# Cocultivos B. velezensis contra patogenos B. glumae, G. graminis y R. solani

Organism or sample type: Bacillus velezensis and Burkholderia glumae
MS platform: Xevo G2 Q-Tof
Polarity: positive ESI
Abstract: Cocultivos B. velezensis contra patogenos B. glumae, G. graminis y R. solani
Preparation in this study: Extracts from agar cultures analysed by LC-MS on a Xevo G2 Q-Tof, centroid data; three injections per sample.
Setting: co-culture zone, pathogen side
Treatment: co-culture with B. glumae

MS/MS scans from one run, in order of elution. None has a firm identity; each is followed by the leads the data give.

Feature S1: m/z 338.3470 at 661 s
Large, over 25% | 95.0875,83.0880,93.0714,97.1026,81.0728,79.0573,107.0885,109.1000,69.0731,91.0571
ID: Unassigned.

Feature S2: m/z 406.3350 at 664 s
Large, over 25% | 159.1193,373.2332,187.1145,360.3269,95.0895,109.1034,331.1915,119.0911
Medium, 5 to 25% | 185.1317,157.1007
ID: Ion formula probably C25H44NO3+. Much of the strong signal is not assigned to this ion.

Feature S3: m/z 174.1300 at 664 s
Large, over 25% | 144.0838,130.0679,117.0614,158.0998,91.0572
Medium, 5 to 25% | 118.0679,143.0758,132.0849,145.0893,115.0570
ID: Mass differences fit C4H8 to 118.0679, C3H9N to 115.0570.

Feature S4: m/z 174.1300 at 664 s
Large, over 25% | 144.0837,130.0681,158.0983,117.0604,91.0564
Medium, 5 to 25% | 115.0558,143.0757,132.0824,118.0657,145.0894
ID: Mass differences fit C3H6 to 132.0824, C3H9N to 115.0558. Low-mass fragments fit 132.0824 C9H10N+.

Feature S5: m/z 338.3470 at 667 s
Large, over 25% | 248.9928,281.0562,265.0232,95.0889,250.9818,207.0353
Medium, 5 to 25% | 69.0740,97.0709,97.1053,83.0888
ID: Unknown.

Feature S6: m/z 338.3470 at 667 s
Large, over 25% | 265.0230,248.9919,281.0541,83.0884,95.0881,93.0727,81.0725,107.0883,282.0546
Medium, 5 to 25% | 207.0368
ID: No confident match or formula.

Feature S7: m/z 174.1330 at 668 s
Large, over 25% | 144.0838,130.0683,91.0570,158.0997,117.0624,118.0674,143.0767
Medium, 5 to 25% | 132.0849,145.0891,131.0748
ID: Mass differences fit C3H6 to 132.0849.

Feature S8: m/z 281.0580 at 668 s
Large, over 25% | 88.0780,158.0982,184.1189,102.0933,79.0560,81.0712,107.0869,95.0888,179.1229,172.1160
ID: Low-mass fragments fit 107.0869 C8H11+, 81.0712 C6H9+.

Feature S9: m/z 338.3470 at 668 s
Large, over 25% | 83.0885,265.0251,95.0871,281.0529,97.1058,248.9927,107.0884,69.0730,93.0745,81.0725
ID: No confident match or formula.

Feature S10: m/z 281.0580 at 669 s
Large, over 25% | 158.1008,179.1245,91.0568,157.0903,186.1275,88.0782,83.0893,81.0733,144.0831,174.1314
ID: No annotation.

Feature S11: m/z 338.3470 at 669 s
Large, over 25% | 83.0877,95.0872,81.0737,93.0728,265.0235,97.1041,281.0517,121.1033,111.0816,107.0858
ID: Low-mass fragments fit 111.0816 C7H11O+, 107.0858 C8H11+.

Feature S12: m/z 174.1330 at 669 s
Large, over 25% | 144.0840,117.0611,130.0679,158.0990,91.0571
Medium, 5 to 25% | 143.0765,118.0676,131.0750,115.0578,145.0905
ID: Mass differences fit C3H9N to 115.0578.

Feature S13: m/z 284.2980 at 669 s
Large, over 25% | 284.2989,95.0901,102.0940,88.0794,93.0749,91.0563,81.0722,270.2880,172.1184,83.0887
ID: Not annotated.

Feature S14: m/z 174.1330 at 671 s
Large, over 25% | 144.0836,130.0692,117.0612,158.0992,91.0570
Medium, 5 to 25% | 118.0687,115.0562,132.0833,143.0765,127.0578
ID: Mass differences fit C4H8 to 118.0687.

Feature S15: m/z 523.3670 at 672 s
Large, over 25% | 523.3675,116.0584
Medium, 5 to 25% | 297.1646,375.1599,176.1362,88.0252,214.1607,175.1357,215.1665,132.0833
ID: Unknown.

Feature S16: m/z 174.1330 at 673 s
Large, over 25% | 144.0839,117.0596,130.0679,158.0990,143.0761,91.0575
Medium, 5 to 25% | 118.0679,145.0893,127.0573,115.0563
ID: Unknown.

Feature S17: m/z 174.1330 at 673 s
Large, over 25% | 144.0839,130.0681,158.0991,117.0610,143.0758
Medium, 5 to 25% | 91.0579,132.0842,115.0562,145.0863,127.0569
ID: Ion formula probably C9H20NS+. This spectrum alone may not be enough to confirm it.

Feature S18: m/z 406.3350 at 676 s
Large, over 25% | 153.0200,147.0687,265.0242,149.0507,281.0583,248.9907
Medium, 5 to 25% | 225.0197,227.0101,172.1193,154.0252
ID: Ion formula probably C25H44NO3+. Much of the strong signal is not assigned to this ion.

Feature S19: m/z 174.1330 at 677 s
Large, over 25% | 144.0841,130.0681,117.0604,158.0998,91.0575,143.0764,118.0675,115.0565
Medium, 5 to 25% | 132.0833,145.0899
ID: No annotation.

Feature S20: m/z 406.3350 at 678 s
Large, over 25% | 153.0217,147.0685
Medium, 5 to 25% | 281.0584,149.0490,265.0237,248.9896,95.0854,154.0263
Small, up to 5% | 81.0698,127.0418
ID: Ion formula probably C25H44NO3+. This scan alone may not settle the call.

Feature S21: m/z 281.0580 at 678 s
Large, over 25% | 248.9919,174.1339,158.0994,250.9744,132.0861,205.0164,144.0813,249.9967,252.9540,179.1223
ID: Low-mass fragments fit 144.0813 C10H10N+.

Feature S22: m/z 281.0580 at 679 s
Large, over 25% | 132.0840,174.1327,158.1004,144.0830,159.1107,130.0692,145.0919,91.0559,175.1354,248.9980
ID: Not annotated.

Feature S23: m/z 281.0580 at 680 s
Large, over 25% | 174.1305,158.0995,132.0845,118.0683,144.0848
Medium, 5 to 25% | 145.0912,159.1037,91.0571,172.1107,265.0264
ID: No annotation.

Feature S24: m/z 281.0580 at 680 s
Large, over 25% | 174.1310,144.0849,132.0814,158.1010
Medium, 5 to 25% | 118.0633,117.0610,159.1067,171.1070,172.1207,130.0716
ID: Low-mass fragments fit 132.0814 C9H10N+.

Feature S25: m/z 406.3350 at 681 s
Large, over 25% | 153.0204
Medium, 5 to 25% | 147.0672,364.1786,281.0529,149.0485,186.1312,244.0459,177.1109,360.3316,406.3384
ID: Ion formula probably C25H44NO3+.

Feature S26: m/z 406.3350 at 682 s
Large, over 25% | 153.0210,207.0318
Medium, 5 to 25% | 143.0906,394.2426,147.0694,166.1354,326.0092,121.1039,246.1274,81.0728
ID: Ion formula probably C25H44NO3+.

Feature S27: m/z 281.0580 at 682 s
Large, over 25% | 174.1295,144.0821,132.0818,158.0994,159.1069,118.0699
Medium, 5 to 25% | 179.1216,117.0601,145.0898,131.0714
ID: Unknown.

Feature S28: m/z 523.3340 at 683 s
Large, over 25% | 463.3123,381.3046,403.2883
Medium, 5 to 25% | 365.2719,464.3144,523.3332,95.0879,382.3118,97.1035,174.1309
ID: Mass differences fit C2H4O2 to 463.3123, C2H8NO4P to 382.3118.

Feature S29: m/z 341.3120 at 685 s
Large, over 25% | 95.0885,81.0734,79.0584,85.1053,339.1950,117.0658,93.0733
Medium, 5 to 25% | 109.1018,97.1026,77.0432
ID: Low-mass fragments fit 109.1018 C8H13+, 97.1026 C7H13+.

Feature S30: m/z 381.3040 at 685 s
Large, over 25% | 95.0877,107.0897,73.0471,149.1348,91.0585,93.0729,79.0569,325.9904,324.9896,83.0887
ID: The ion is C23H41O4+. Much of the strong signal is not assigned to this ion.

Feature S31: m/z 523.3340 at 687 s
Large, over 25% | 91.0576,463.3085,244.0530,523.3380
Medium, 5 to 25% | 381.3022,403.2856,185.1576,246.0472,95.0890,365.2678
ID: Unknown.

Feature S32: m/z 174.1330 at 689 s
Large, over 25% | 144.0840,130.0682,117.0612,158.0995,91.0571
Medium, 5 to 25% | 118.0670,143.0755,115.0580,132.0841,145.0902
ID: Ion formula probably C9H20NS+. This spectrum alone may not be enough to confirm it.

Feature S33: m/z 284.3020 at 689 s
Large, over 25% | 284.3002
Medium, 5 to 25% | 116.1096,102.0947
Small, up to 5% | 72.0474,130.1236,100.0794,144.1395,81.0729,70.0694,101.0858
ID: No confident match or formula.

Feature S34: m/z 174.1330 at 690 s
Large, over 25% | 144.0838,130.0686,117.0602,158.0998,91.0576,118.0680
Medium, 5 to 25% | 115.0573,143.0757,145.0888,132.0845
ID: Ion formula probably C9H20NS+. This spectrum alone may not be enough to confirm it.
